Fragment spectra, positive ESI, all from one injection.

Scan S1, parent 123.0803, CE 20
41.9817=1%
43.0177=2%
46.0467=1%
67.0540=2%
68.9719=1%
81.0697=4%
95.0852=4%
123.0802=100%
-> Ion C8H11O+, likely [M+H]+ of C8H10O; structure open. The spectrum may be mixed. Eluted at 15.5 min.
Possible structures for C8H10O [M+H]+ (probability): 2-Methylbenzyl alcohol, Cc1ccccc1CO 0.09 | 3-methylbenzyl alcohol, Cc1cccc(CO)c1 0.04 | 2-Phenylethanol, OCCc1ccccc1 0.04 | 1-Phenylethanol, CC(O)c1ccccc1 0.03 | none of these 0.80
Assigned peaks: 43.0177: C2H3O+ | 67.0540: C5H7+ | 81.0697: C6H9+ | 95.0852: C7H11+ | 123.0802: C8H11O+ (precursor)

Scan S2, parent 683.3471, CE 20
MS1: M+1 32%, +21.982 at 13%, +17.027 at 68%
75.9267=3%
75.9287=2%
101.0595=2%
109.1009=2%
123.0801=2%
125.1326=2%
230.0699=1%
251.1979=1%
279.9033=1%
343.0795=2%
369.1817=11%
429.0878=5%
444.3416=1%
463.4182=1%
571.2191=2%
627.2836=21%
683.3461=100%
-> Mass differences fit C4H8 to 627.2836. Small ions: 125.1326 C9H17+, 123.0801 C8H11O+, 109.1009 C8H13+, 101.0595 C5H9O2+. Eluted at 15.6 min.

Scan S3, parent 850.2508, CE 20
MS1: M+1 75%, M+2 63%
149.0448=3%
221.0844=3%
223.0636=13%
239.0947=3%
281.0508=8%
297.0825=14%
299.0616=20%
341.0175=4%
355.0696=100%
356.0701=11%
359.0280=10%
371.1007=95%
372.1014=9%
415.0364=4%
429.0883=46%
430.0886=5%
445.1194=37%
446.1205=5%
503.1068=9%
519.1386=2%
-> Likely siloxane background ion. Eluted at 15.6 min.

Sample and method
Source: Homo sapiens
Acquired on: Thermo Orbitrap Fusion Lumos Tribrid
Study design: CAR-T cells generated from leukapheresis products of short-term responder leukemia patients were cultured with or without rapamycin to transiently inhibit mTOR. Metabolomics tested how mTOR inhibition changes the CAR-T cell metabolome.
Run details: material: CAR-T cells; method: reversed-phase positive mode; health: leukemia, short-term responder to CD19 CAR T therapy; treatment: rapamycin (mTOR inhibitor); outcome: Short term responders
Data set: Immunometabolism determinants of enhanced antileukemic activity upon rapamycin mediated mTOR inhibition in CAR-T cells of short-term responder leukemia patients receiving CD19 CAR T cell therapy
